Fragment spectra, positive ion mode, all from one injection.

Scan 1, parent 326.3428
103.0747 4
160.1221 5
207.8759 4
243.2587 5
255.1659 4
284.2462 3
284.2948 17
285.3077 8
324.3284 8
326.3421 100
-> Best ion formula, uncertain: C21H44NO+. This scan alone may not settle the call. RT 505 s.

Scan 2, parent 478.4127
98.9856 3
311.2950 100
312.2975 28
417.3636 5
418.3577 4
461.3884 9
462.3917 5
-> Ion formula C26H56NO6+; adduct and structure open. Much of the strong signal is not assigned to this ion. RT 492 s.

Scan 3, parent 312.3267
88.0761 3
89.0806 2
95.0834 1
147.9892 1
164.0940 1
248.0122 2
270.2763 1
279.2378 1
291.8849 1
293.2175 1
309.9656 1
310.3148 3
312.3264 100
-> Best ion formula, uncertain: C20H42NO+. RT 483 s.

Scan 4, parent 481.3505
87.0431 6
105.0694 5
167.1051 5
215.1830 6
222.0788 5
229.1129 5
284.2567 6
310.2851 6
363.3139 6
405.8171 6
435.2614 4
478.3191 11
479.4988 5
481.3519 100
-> Best ion formula, uncertain: C26H50NaO6+. This ion alone may not settle the call. RT 465 s.

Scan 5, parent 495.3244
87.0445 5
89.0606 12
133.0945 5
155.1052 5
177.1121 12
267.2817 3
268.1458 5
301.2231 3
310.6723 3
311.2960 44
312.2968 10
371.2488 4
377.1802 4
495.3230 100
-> By mass alone: 89.0606 C4H9O2+, 87.0445 C4H7O2+. Commonly read as 89.0606 (polyethylene glycol unit), though other structures fit. RT 476 s.

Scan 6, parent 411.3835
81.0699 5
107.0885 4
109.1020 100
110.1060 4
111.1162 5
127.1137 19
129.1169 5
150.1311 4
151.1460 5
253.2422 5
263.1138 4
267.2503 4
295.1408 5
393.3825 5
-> Ion formula C26H51O3+; adduct and structure open. This scan alone may not settle the call. Estimated probability 0.96. RT 501 s.
Peaks:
m/z 81.0699 C6H9+
m/z 109.1020 C8H13+

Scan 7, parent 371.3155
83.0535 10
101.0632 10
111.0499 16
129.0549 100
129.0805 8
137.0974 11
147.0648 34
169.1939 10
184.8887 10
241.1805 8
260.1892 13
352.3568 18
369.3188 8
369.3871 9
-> Ion formula C22H43O4+; adduct and structure open. RT 502 s.

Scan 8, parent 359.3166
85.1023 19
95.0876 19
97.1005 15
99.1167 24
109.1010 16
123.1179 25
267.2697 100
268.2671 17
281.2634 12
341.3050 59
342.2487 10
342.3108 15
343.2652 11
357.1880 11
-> Tentatively the lipid MG 18:0 (C21H42O4, [M+H]+). Estimated probability 0.58. RT 466 s.
Peaks:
m/z 85.1023 C6H13+
m/z 99.1167 C7H15+
m/z 109.1010 C8H13+
m/z 123.1179 C9H15+
m/z 267.2697 C18H35O+ (loss of C3H8O3)

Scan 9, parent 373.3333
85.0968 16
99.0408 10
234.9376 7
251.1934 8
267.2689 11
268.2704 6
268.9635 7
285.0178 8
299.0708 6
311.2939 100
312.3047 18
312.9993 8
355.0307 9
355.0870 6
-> Best ion formula, uncertain: C22H45O4+. This scan alone may not settle the call. RT 493 s.

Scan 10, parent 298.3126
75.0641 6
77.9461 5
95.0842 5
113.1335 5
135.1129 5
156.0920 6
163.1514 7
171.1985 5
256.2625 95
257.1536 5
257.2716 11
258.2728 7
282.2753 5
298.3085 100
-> By mass alone: 113.1335 C8H17+. RT 475 s.

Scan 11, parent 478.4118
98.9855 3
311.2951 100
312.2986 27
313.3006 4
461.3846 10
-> Ion formula C26H56NO6+; adduct and structure open. Much of the strong signal is not assigned to this ion. RT 491 s.

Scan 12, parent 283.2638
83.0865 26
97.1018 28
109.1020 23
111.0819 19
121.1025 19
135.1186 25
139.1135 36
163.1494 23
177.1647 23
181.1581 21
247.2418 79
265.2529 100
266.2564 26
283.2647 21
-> Ion formula C18H35O2+; adduct and structure open. RT 463 s.

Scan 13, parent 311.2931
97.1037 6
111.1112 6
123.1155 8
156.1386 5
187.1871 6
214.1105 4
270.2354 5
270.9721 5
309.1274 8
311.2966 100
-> Best ion formula, uncertain: C20H39O2+. This scan alone may not settle the call. RT 481 s.

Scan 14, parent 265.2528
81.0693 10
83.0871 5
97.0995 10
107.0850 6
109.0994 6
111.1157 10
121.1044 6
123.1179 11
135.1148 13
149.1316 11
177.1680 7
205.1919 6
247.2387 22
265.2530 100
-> Ion formula C18H33O+; adduct and structure open. This scan alone may not settle the call. RT 463 s.

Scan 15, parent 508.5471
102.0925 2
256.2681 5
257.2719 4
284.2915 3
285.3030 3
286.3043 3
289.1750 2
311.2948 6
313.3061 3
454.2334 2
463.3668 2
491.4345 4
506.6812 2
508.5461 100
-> Best ion formula, uncertain: C34H70NO+. This scan alone may not settle the call. RT 511 s.

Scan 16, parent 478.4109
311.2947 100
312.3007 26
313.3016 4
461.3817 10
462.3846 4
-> Ion formula C26H56NO6+; adduct and structure open. Much of the strong signal is not assigned to this ion. RT 490 s.

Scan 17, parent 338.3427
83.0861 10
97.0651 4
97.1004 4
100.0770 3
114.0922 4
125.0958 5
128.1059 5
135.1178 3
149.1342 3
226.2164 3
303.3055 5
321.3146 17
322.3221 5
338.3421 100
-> Ion formula C22H44NO+; adduct and structure open. RT 501 s.

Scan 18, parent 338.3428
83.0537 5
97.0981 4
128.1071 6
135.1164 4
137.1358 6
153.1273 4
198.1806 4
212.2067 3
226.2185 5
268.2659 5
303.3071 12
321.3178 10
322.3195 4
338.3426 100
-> Probably FA 22:1 amide, C22H43NO, as [M+H]+. RT 500 s.

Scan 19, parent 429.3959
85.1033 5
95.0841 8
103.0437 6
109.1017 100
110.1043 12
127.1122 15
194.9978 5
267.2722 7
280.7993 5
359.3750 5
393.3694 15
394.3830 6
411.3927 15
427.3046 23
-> Ion formula C26H53O4+; adduct and structure open. This scan alone may not settle the call. Estimated probability 0.91. RT 504 s.
Peaks:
m/z 109.1017 C8H13+
m/z 127.1122 C8H15O+

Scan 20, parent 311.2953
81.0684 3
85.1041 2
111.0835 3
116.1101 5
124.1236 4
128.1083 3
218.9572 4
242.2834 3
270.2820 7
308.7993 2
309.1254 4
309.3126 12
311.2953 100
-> Ion formula C20H39O2+; adduct and structure open. This scan alone may not settle the call. RT 487 s.

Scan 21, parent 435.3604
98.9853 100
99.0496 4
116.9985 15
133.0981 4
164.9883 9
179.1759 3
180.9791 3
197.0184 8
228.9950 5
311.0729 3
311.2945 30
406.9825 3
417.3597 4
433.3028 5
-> Tentatively Tris(2-ethylhexyl)phosphate, CCCCC(CC)COP(=O)(OCC(CC)CCCC)OCC(CC)CCCC (C24H51O4P, [M+H]+). Class: Organic phosphoric acids and derivatives. This scan alone may not settle the call. Estimated probability 0.53. RT 495 s.
Peaks:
m/z 98.9853 H4O4P+
Candidates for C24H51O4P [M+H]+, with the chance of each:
Tris(2-ethylhexyl)phosphate, CCCCC(CC)COP(=O)(OCC(CC)CCCC)OCC(CC)CCCC (0.53)
trioctyl phosphate, CCCCCCCCOP(=O)(OCCCCCCCC)OCCCCCCCC (0.06)
other (0.41)

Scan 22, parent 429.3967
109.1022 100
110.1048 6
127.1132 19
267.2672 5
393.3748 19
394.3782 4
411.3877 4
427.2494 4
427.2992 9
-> Ion formula C26H53O4+; adduct and structure open. This scan alone may not settle the call. Estimated probability 0.91. RT 502 s.
Peaks:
m/z 109.1022 C8H13+
m/z 127.1132 C8H15O+
m/z 393.3748 C26H49O2+ (loss of 2 H2O)

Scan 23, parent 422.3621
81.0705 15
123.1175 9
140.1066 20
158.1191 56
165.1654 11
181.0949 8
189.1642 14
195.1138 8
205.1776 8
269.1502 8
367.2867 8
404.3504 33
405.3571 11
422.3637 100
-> Best ion formula, uncertain: C26H48NO3+. This scan alone may not settle the call. RT 495 s.

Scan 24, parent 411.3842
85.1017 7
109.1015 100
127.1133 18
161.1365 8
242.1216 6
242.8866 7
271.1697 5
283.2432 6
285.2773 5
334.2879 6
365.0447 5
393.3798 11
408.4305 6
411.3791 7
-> Ion formula C26H51O3+; adduct and structure open. This scan alone may not settle the call. Estimated probability 0.96. RT 504 s.
Peaks:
m/z 85.1017 C6H13+
m/z 109.1015 C8H13+
m/z 127.1133 C8H15O+

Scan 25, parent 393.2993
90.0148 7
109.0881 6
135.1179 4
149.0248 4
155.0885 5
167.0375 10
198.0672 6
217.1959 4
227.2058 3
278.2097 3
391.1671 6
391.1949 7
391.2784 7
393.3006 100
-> Best ion formula, uncertain: C24H41O4+. This scan alone may not settle the call. RT 500 s.

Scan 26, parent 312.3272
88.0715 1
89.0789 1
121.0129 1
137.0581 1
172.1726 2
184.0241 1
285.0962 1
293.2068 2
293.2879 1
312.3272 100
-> Ion formula C20H42NO+; adduct and structure open. This scan alone may not settle the call. RT 482 s.

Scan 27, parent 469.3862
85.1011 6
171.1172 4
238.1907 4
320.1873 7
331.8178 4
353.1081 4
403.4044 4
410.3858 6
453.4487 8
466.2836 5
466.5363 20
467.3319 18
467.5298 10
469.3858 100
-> By mass alone: 171.1172 C13H15+, 85.1011 C6H13+. RT 512 s.

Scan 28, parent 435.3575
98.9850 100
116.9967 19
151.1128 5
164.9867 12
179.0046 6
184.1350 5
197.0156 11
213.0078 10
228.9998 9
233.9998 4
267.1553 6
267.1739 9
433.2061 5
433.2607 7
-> Best ion formula, uncertain: C24H52O4P+. Estimated probability 0.68. RT 500 s.
Peaks:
m/z 98.9850 H4O4P+
m/z 151.1128 C10H15O+
m/z 267.1739 C12H28O4P+ (loss of C12H24)
Candidates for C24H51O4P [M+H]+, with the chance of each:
trioctyl phosphate, CCCCCCCCOP(=O)(OCCCCCCCC)OCCCCCCCC (0.21)
Tris(2-ethylhexyl)phosphate, CCCCC(CC)COP(=O)(OCC(CC)CCCC)OCC(CC)CCCC (0.14)
other (0.65)

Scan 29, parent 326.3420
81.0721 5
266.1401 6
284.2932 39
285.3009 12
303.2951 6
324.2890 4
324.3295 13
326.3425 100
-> Ion formula C21H44NO+; adduct and structure open. This scan alone may not settle the call. RT 506 s.

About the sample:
Sample origin: Homo sapiens
Instrument: maXis impact HD
Material: stool (fecal swab)
Method: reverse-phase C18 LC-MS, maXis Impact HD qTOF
Extract: 90% ethanol-water
Title: American Gut Phase 1 - Metabolomics
